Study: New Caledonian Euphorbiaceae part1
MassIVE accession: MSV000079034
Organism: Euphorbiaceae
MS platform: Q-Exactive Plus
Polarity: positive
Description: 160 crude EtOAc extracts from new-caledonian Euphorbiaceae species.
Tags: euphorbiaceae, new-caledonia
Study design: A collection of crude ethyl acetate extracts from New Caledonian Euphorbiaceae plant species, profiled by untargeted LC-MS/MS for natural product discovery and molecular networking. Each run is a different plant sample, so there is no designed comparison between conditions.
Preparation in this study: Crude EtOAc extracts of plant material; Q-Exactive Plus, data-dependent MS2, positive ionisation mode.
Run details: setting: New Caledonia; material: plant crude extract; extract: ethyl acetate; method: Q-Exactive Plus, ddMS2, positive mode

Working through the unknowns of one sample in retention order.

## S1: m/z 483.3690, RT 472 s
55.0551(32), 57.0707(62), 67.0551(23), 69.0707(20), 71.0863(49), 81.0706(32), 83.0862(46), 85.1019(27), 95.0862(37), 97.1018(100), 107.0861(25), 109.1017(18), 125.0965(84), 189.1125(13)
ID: Fragments with one fitting formula: 125.0965 C8H13O+, 97.1018 C7H13+, 83.0862 C6H11+.

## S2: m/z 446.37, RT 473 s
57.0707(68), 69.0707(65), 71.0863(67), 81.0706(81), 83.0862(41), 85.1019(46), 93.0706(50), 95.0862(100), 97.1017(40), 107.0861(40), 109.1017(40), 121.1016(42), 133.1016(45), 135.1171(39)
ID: Tentative composition C29H49O3+. The selected precursor is its M+1 isotope peak.

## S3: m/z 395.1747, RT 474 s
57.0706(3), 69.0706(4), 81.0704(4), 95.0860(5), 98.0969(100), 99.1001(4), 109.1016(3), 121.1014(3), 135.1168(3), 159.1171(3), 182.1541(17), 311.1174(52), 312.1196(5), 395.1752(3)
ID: Fragments with one fitting formula: 98.0969 C6H12N+.

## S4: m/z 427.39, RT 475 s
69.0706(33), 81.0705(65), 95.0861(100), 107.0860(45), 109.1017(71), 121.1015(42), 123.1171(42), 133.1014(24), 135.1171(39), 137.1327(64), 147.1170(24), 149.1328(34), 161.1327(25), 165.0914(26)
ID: Fragments with one fitting formula: 109.1017 C8H13+, 95.0861 C7H11+, 81.0705 C6H9+.

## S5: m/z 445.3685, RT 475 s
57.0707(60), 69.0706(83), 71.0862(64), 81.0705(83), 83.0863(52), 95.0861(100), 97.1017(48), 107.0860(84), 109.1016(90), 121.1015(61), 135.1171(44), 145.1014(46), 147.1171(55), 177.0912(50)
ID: Fragments with one fitting formula: 109.1016 C8H13+, 107.0860 C8H11+, 95.0861 C7H11+.

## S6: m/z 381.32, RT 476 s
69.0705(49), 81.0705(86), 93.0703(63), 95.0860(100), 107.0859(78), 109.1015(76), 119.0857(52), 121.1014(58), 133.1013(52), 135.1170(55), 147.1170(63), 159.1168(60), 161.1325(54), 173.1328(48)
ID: Fragments with one fitting formula: 107.0859 C8H11+, 95.0860 C7H11+, 81.0705 C6H9+.

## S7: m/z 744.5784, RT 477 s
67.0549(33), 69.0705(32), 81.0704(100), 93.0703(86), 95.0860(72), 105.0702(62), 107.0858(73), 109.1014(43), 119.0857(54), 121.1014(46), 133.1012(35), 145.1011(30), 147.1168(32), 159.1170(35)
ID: Fragments with one fitting formula: 107.0858 C8H11+, 93.0703 C7H9+, 81.0704 C6H9+.

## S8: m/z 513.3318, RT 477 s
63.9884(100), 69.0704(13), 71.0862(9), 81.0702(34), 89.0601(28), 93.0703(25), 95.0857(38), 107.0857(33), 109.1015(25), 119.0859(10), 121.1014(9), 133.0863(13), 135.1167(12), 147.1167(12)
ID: Fragments with one fitting formula: 107.0857 C8H11+, 95.0857 C7H11+, 81.0702 C6H9+.

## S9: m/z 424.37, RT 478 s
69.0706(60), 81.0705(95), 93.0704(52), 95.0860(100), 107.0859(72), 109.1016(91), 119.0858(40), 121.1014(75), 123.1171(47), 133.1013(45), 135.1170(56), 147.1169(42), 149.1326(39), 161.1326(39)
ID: Fragments with one fitting formula: 109.1016 C8H13+, 95.0860 C7H11+, 81.0705 C6H9+.

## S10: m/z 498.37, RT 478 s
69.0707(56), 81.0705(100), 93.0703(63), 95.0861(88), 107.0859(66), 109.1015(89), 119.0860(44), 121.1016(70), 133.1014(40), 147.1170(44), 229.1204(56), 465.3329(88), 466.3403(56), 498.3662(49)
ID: Fragments with one fitting formula: 109.1015 C8H13+, 95.0861 C7H11+, 81.0705 C6H9+.

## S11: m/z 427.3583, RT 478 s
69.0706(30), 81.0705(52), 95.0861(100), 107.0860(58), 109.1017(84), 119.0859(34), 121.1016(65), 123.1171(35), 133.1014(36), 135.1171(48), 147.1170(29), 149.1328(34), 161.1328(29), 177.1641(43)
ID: Fragments with one fitting formula: 109.1017 C8H13+, 107.0860 C8H11+, 95.0861 C7H11+.

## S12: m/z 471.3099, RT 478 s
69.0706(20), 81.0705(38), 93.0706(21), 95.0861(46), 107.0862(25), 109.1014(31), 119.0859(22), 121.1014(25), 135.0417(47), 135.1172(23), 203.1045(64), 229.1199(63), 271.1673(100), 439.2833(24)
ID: Fragments with one fitting formula: 109.1014 C8H13+, 95.0861 C7H11+, 81.0705 C6H9+.

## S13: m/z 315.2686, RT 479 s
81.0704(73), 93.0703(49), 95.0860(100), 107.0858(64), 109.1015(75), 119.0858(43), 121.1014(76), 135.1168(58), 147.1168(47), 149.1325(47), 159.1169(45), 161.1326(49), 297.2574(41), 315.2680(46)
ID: Fragments with one fitting formula: 109.1015 C8H13+, 95.0860 C7H11+, 81.0704 C6H9+.

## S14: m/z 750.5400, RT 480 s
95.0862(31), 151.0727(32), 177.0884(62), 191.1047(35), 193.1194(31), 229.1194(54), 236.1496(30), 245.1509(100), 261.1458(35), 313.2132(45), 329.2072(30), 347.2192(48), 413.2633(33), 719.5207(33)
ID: Fragments with one fitting formula: 95.0862 C7H11+.

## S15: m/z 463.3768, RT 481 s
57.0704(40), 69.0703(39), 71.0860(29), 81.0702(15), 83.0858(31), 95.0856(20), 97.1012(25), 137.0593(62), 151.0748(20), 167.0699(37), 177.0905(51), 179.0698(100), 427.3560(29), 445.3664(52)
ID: Fragments with one fitting formula: 83.0858 C6H11+, 69.0703 C5H9+, 57.0704 C4H9+.

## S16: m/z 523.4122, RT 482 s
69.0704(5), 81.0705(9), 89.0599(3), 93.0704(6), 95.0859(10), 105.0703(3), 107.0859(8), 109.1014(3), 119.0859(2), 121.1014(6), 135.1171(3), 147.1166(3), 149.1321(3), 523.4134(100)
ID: Fragments with one fitting formula: 107.0859 C8H11+, 95.0859 C7H11+, 81.0705 C6H9+.

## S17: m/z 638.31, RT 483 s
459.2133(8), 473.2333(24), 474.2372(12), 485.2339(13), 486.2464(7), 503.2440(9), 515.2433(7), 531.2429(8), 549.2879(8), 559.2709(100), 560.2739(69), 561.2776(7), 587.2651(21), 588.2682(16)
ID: Unknown.

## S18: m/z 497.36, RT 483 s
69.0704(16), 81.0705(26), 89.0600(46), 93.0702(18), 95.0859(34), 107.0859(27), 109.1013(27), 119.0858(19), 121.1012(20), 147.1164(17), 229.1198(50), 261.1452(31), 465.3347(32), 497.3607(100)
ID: Fragments with one fitting formula: 107.0859 C8H11+, 95.0859 C7H11+, 89.0600 C4H9O2+. Often a marker: 89.0600 (polyethylene glycol unit); isomers are possible.

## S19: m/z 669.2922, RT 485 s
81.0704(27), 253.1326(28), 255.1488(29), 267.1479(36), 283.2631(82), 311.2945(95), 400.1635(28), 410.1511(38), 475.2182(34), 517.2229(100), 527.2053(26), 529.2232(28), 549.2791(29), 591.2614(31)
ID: Fragments with one fitting formula: 81.0704 C6H9+.

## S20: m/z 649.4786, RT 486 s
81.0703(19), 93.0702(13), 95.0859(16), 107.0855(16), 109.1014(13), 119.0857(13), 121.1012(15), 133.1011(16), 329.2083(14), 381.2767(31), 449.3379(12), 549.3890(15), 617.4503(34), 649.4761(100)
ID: Fragments with one fitting formula: 107.0855 C8H11+, 95.0859 C7H11+, 81.0703 C6H9+.

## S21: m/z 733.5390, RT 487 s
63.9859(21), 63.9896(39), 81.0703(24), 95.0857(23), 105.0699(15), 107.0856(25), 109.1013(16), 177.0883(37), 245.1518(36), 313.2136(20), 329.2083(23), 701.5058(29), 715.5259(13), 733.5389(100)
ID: Fragments with one fitting formula: 107.0856 C8H11+, 95.0857 C7H11+, 81.0703 C6H9+.

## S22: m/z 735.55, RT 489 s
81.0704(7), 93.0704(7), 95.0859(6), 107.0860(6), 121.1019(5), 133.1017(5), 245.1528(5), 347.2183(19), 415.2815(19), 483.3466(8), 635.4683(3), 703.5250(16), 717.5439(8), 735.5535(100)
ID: Fragments with one fitting formula: 107.0860 C8H11+, 93.0704 C7H9+, 81.0704 C6H9+.

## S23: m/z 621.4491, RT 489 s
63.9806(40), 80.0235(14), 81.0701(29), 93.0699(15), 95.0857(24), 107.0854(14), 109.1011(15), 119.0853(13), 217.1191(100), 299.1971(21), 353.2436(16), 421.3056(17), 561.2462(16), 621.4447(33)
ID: Fragments with one fitting formula: 95.0857 C7H11+, 93.0699 C7H9+, 81.0701 C6H9+.

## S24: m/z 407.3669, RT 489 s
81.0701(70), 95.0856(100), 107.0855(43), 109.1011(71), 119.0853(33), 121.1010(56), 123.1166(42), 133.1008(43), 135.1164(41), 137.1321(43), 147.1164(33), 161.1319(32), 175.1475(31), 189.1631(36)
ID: Fragments with one fitting formula: 109.1011 C8H13+, 95.0856 C7H11+, 81.0701 C6H9+.

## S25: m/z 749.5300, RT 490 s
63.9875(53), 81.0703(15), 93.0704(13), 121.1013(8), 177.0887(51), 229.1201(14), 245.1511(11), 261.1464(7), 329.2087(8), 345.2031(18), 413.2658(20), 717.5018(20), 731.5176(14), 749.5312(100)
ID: Fragments with one fitting formula: 93.0704 C7H9+, 81.0703 C6H9+.

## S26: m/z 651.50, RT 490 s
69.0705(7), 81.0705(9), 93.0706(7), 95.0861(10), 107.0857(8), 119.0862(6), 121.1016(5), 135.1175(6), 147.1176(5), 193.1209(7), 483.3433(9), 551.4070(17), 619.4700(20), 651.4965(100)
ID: Fragments with one fitting formula: 107.0857 C8H11+, 95.0861 C7H11+, 81.0705 C6H9+.

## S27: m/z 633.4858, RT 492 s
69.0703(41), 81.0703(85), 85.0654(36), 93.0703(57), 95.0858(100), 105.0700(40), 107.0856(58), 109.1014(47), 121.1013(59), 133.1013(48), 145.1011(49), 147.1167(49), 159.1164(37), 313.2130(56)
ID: Fragments with one fitting formula: 107.0856 C8H11+, 95.0858 C7H11+, 81.0703 C6H9+.

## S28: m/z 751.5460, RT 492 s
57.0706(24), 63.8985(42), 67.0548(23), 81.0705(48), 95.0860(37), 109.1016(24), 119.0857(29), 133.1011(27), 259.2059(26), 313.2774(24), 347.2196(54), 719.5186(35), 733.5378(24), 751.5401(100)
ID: Fragments with one fitting formula: 119.0857 C9H11+, 95.0860 C7H11+, 81.0705 C6H9+.

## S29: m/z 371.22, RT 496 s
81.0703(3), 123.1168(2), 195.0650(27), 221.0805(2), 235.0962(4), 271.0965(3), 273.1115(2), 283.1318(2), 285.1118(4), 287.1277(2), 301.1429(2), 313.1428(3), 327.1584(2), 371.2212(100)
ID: Fragments with one fitting formula: 123.1168 C9H15+, 81.0703 C6H9+.
